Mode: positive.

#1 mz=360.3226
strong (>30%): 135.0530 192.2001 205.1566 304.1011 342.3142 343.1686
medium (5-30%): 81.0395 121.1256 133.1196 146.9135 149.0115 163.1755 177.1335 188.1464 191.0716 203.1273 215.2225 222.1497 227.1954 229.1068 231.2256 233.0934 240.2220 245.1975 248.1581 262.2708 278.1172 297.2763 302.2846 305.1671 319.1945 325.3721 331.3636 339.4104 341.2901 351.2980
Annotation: Ion formula probably C22H43NNaO+. Another ion of the same compound would help confirm this. Retention time: 37.3 min.

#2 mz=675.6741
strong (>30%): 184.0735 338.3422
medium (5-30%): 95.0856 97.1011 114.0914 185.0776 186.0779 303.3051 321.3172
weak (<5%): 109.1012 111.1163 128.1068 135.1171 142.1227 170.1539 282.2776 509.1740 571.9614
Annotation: The ion at 338.3422 would be the monomer if this is a proton-bound dimer. Low-mass fragments fit 114.0914 C6H12NO+, 97.1011 C7H13+, 95.0856 C7H11+. Retention time: 37.4 min.

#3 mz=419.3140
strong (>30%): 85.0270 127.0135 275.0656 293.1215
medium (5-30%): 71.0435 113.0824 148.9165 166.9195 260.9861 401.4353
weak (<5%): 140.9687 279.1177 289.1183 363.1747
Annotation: Ion formula C26H43O4+; adduct and structure open. This scan alone may not settle the call. Much of the strong signal is not assigned to this ion. Retention time: 37.4 min.

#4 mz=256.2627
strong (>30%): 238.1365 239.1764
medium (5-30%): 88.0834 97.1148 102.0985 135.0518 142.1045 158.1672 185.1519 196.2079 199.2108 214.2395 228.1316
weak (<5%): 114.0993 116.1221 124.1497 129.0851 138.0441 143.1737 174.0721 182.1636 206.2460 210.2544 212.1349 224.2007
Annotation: Ion formula probably C16H34NO+. This scan alone may not settle the call. Much of the strong signal is not assigned to this ion. Retention time: 37.5 min.

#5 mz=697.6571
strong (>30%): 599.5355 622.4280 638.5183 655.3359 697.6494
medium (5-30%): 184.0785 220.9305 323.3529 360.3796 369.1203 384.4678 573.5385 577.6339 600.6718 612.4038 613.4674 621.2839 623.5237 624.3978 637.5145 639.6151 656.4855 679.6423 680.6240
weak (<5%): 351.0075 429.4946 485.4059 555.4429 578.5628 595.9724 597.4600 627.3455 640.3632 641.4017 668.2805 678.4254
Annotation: Ion formula C44H86N2NaO2+; adduct and structure open. Another ion of the same compound would help confirm this. Much of the strong signal is not assigned to this ion. Retention time: 37.5 min.

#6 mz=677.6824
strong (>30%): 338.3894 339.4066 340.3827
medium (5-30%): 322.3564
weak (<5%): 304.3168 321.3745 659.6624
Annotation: Ion formula probably C44H87N2O2+. What was isolated is the M+2 isotope of that ion. Retention time: 37.6 min.

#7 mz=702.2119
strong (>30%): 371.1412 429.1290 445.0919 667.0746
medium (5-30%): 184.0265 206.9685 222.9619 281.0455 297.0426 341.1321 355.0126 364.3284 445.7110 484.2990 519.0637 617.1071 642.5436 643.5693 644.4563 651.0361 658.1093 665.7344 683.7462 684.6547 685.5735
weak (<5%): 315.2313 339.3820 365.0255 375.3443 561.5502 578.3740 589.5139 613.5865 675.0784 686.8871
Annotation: Reads as siloxane background ion. This scan alone may not settle the call. Retention time: 37.6 min.

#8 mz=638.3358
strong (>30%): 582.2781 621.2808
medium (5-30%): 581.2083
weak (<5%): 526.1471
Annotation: Ion formula probably C33H54NO7P2+. Another ion of the same compound would help confirm this. Retention time: 37.7 min.

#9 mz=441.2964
strong (>30%): 315.1929 [C18H28NaO3+] 423.4077
medium (5-30%): 301.1860 329.2218 381.1851 383.3925 424.4117
weak (<5%): 129.0508 171.0710 269.2284 283.2122 382.4413
Annotation: Tentatively Diisononyl phthalate, CC(C)CCCCCCOC(=O)c1ccccc1C(=O)OCCCCCCC(C)C or a related isomer (C26H42O4, [M+Na]+). Class: Benzene and substituted derivatives. Another ion of the same compound would help confirm this. Retention time: 37.7 min.

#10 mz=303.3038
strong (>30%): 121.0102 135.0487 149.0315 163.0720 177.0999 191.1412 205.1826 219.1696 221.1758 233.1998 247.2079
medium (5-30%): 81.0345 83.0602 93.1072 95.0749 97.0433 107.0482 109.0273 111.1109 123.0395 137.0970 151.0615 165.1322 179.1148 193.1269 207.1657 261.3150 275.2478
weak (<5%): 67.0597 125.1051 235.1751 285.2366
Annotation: Ion formula C22H39+; adduct and structure open. This scan alone may not settle the call. Much of the strong signal is not assigned to this ion. Retention time: 37.7 min.

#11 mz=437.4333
strong (>30%): 95.0854 [C7H11+] 97.1011 [C7H13+] 109.1012 [C8H13+] 111.1169 [C8H15+] 123.1169 [C9H15+] 125.1327 [C9H17+] 137.1327 [C10H17+] 151.1484 [C11H19+]
medium (5-30%): 121.1013 [C9H13+] 127.1119 [C8H15O+] 135.1171 [C10H15+] 139.1484 [C10H19+] 149.1328 [C11H17+] 163.1483 [C12H19+] 165.1641 [C12H21+] 177.1642 [C13H21+] 179.1796 [C13H23+] 191.1797 [C14H23+] 193.1954 [C14H25+] 207.2107 [C15H27+] 211.2059 [C14H27O+] 233.2268 [C17H29+] 337.3467 [C23H45O+] 365.3423 [C24H45O2+ loss of C5H12]
weak (<5%): 107.0855 153.1639 167.1430 205.1950 [C15H25+] 221.2260 235.2427 [C17H31+] 329.3209 347.3313 376.2875 383.3522 419.3896
Annotation: Likely formula C29H56O2 ([M+H]+, ion C29H57O2+). Retention time: 37.9 min.

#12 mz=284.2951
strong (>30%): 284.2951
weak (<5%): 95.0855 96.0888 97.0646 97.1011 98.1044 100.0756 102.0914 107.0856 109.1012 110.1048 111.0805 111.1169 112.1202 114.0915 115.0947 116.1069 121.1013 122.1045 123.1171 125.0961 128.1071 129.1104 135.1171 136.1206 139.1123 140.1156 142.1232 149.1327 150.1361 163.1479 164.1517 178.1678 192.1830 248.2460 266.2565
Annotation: Ion formula probably C18H38NO+. Retention time: 38.0 min.

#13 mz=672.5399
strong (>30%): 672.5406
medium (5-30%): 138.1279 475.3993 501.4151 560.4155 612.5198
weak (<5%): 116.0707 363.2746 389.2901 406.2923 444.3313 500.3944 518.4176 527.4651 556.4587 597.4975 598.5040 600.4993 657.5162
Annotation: Ranked ion formulas (unconfirmed): C38H74NO8+ (97% of fragment height). Top candidate: [M+H]+ of C38H73NO8. Under C38H74NO8+: fragments: 612.5198 C36H70NO6+, 598.5040 C35H68NO6+, 560.4155 C30H58NO8+, 556.4587 C32H62NO6+, 501.4151 C29H57O6+, 500.3944 C28H54NO6+, 475.3993 C27H55O6+, 444.3313 C24H46NO6+, 389.2901 C21H41O6+, 363.2746 C19H39O6+, 138.1279 C9H16N+, 116.0707 C5H10NO2+. Mass differences fit C2H4O2 to 612.5198. Retention time: 38.1 min.

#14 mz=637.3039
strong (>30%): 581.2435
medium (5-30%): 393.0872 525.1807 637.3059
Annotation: Ranked ion formulas (unconfirmed): C29H49O15+ (93% of fragment height); C27H50NaO15+ (93% of fragment height). Top candidate: [M+H]+ of C29H48O15. Under C29H49O15+: peaks explained: 581.2435 C25H41O15+, 525.1807 C21H33O15+, 393.0872 C11H21O15+. Mass differences fit C4H8 to 581.2435. Retention time: 38.1 min.

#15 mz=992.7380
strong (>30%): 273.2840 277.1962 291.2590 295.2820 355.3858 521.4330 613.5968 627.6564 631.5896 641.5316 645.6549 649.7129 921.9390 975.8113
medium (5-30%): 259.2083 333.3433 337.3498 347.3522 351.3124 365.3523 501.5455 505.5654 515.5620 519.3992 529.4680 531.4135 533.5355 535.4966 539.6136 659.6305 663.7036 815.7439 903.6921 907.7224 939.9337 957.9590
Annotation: Ion formula probably C57H102NO12+. This scan alone may not settle the call. Retention time: 38.2 min.

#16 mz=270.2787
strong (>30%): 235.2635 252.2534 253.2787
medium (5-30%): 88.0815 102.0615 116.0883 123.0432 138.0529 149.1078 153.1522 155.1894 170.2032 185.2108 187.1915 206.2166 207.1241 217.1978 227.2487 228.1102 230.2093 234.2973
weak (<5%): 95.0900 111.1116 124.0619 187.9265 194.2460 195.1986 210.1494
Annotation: Ion formula probably C17H36NO+. Much of the strong signal is not assigned to this ion. Retention time: 38.3 min.

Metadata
Sample origin: Homo sapiens
Acquired on: LTQ Orbitrap Velos
Study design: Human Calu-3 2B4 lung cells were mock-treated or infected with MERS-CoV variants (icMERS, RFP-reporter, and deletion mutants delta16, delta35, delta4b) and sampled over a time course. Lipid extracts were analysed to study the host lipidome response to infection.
Method: lipidomics, positive mode
Treatment: MERS-CoV delta4b mutant infection
Time: 12 hours
Material: Calu-3 2B4 cells
Data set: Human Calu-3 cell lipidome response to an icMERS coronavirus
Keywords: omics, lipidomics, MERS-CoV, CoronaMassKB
